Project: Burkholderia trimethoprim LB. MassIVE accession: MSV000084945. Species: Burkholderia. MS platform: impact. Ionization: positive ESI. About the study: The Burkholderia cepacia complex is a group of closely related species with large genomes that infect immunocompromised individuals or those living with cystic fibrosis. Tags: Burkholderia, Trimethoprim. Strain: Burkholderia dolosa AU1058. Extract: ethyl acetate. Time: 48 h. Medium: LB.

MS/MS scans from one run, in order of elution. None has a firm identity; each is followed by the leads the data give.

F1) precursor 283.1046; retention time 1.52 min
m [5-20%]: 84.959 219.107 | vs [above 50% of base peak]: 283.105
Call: The ion is C14H16N2NaO3+. This ion alone may not settle the call.

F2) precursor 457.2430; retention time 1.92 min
w [below 5%]: 154.073 198.132 233.127 | m [5-20%]: 70.065 [C4H8N+] 107.048 [C7H7O+] 136.075 [C8H10NO+] 155.081 [C7H11N2O2+] 262.126 | s [20-50%]: 197.127 [C10H17N2O2+] | vs [above 50% of base peak]: 261.123 [C14H17N2O3+ loss of C10H16N2O2]
Call: Tentatively Mabetailiamide, CC(C)C1NC(=O)C2CCCN2C(=O)C(Cc2ccc(O)cc2)NC(=O)C2CCCN2C1=O or a related isomer (C24H32N4O5, [M+H]+). Likely class: Carboxylic acids and derivatives. Confidence 0.60.
Chance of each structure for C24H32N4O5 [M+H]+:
- Mabetailiamide, CC(C)C1NC(=O)C2CCCN2C(=O)C(Cc2ccc(O)cc2)NC(=O)C2CCCN2C1=O, p=0.60
- none of these, p=0.40

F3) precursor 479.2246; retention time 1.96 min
w [below 5%]: 219.111 235.074 | m [5-20%]: 84.959 281.080 [C17H13O4+ loss of C7H19N4NaO] 284.109 299.091 [C17H15O5+ loss of C7H17N4Na] 317.101 | vs [above 50% of base peak]: 283.104
Call: Tentatively Mabetailiamide, CC(C)C1NC(=O)C2CCCN2C(=O)C(Cc2ccc(O)cc2)NC(=O)C2CCCN2C1=O or a related isomer (C24H32N4O5, [M+Na]+). Likely class: Carboxylic acids and derivatives. This ion alone may not settle the call. Confidence 0.54.

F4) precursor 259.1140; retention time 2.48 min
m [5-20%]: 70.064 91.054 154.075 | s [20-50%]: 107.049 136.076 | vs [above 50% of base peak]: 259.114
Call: By mass alone: 91.054 C7H7+, 70.064 C4H8N+.

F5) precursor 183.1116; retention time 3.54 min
w [below 5%]: 98.095 [C6H12N+ loss of C3H3NO2] 138.090 168.067 | m [5-20%]: 70.066 [C4H8N+ loss of C5H7NO2] 86.096 [C5H12N+ loss of C4H3NO2] 99.055 [C4H7N2O+ loss of C5H8O] 112.062 138.127 142.064 156.120 | s [20-50%]: 115.054 127.122 [C7H15N2+ loss of C2O2] 183.111 [C9H15N2O2+ precursor] | vs [above 50% of base peak]: 155.117 [C8H15N2O+ loss of CO]
Call: Ion C9H15N2O2+, likely [M+H]+ of C9H14N2O2; structure open. Confidence 0.79.
Chance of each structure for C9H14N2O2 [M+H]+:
- Cyclo(dehydroala-Leu), C=C1NC(=O)C(CC(C)C)NC1=O, p=0.25
- Brevibactin B, CC=C1NC(=O)C(C(C)C)NC1=O, p=0.04
- none of these, p=0.71

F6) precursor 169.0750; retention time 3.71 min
w [below 5%]: 116.057 140.049 [C10H6N+ loss of CH3N] 142.064 [C10H8N+ loss of HCN] | m [5-20%]: 115.053 [C9H7+ loss of C2H2N2] | vs [above 50% of base peak]: 169.075 [C11H9N2+ precursor]
Call: [M+H]+ of C11H8N2; best candidate, uncertain: Norharman, c1ccc2c(c1)[nH]c1cnccc12. Confidence 0.53.
Chance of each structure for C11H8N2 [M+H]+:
- Norharman, c1ccc2c(c1)[nH]c1cnccc12, p=0.53
- 5-Carboline, c1ccc2c(c1)[nH]c1ccncc12, p=0.04
- none of these, p=0.43

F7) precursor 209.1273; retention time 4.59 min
w [below 5%]: 139.087 [C7H11N2O+ loss of C4H6O] | m [5-20%]: 70.065 [C4H8N+ loss of C7H9NO2] 80.049 [C5H6N+ loss of C6H11NO2] 86.096 [C5H12N+ loss of C6H5NO2] 98.059 [C5H8NO+ loss of C6H9NO] 135.092 [C8H11N2+ loss of C3H6O2] 136.098 147.090 [C9H11N2+ loss of C2H6O2] 164.125 192.120 | s [20-50%]: 121.076 [C7H9N2+ loss of C4H8O2] 123.091 [C7H11N2+ loss of C4H6O2] 149.107 [C9H13N2+ loss of C2H4O2] | vs [above 50% of base peak]: 122.083 [C7H10N2+•] 163.122 [C10H15N2+ loss of CH2O2] 191.117 [C11H15N2O+ loss of H2O] 209.128 [C11H17N2O2+ precursor]
Call: Tentative composition C11H17N2O2+. This scan alone may not settle the call. Confidence 0.77.

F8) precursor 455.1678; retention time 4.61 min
w [below 5%]: 70.065 120.080 246.131 | m [5-20%]: 211.143 240.082 | s [20-50%]: 245.128 | vs [above 50% of base peak]: 239.078 [C12H12N2NaO2+]
Call: Tentative composition C24H24N4NaO4+. Confidence 0.58.

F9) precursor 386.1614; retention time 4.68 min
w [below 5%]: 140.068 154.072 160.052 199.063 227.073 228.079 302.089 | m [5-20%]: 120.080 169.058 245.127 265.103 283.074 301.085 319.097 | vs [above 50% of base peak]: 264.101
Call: By mass alone: 120.080 C8H10N+.

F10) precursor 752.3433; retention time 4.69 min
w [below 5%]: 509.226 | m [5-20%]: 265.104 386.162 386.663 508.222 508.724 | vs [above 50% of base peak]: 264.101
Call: Tentative composition C35H51N7NaO8S+. This ion alone may not settle the call. Confidence 0.60.

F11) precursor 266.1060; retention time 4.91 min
w [below 5%]: 109.050 167.026 184.046 194.049 | m [5-20%]: 165.023 [C6H5N4S+ (*c1nc(SC)nc2nc[nH]c12)] 183.051 248.096 [C11H14N5S+ loss of H2O] | s [20-50%]: 134.046 [C5H4N5+ loss of C6H12OS] | vs [above 50% of base peak]: 182.049 [C6H8N5S+ (*Nc1nc(SC)nc2nc[nH]c12)] 266.107 [C11H16N5OS+ precursor]
Call: [M+H]+ of C11H15N5OS, probably CSc1nc(NCC=C(C)CO)c2[nH]cnc2n1. Likely class: Imidazopyrimidines. Confidence 0.73.
Chance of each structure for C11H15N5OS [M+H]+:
- CSc1nc(NCC=C(C)CO)c2[nH]cnc2n1, p=0.73
- none of these, p=0.27

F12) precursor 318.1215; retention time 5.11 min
s [20-50%]: 159.091 [C10H11N2+ loss of C9H5NO2] 251.085 | vs [above 50% of base peak]: 184.049 [C10H6N3O+ loss of C9H10O]
Call: Tentative composition C19H16N3O2+. This scan alone may not settle the call. Confidence 0.72.

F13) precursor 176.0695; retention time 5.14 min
m [5-20%]: 103.054 [C8H7+ loss of C2H3NO2] 131.068 176.070 [C10H10NO2+ precursor] | vs [above 50% of base peak]: 130.064 [C9H8N+ indolylmethyl (quinolinium)]
Call: [M+H]+ of C10H9NO2, probably Indole-3-acetic acid, O=C(O)Cc1c[nH]c2ccccc12. Likely class: Indoles and derivatives. Confidence 0.71.
Chance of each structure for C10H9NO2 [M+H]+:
- Indole-3-acetic acid, O=C(O)Cc1c[nH]c2ccccc12, p=0.71
- none of these, p=0.29

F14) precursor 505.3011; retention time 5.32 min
w [below 5%]: 137.078 249.158 [C14H21N2O2+] 277.154 505.301 [C26H41N4O6+ precursor] | m [5-20%]: 86.096 [C5H12N+] 230.158 | s [20-50%]: 70.065 [C4H8N+] 136.075 [C8H10NO+] | vs [above 50% of base peak]: 229.154 [C11H21N2O3+]
Call: Tentatively CCC(C)C(NC(=O)C1CCCN1C(=O)C(NC(=O)C(N)Cc1ccc(O)cc1)C(C)CC)C(=O)O or a related isomer (C26H40N4O6, [M+H]+). Confidence 0.53.

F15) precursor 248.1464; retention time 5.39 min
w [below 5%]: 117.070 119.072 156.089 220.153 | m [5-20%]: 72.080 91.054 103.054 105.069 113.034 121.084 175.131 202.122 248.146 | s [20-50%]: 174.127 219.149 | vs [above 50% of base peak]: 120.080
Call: Tentative formulas, best first: C15H22NS+, score 0.72. The first would be C15H21NS as [M+H]+. If C15H22NS+: peaks explained: 174.127 C12H16N+, 120.080 C8H10N+, 117.070 C9H9+, 105.069 C8H9+, 103.054 C8H7+, 91.054 C7H7+, 72.080 C4H10N+.

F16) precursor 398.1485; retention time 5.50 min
w [below 5%]: 134.046 184.044 194.049 231.070 | m [5-20%]: 183.052 248.096 267.109 | s [20-50%]: 398.149 [C16H24N5O5S+ precursor] | vs [above 50% of base peak]: 182.049 [C6H8N5S+] 266.106 [C11H16N5OS+ loss of C5H8O4]
Call: [M+H]+ of C16H23N5O5S; best candidate, uncertain: 2-Methylthioribosyl-trans-zeatin, CSc1nc(NCC=C(C)CO)c2ncn(C3OC(CO)C(O)C3O)c2n1. Confidence 0.69.
Chance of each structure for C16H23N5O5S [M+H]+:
- 2-Methylthioribosyl-trans-zeatin, CSc1nc(NCC=C(C)CO)c2ncn(C3OC(CO)C(O)C3O)c2n1, p=0.69
- none of these, p=0.31
